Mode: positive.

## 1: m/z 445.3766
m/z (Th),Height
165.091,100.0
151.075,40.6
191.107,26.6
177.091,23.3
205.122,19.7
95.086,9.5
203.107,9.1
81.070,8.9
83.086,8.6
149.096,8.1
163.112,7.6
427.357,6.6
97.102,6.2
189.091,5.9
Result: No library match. No formula scored well. Retention 529 s.

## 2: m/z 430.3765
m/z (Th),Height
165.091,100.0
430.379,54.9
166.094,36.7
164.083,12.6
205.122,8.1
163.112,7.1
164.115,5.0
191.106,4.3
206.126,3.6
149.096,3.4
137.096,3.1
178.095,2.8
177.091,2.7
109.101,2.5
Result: Best ion formula, uncertain: C29H49O2+. The selected precursor is its M+1 isotope peak. Retention 563 s.

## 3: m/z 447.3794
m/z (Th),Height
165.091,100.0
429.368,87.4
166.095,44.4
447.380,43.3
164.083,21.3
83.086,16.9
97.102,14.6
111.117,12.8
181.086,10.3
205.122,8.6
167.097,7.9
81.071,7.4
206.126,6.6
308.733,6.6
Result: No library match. No formula scored well. Retention 570 s.

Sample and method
Sample origin: Mus musculus
MS platform: Q Exactive
This injection: material: feces; extract: methanol-water (4:1); method: C18 reverse phase, positive ESI, Q Exactive; health: healthy
Study: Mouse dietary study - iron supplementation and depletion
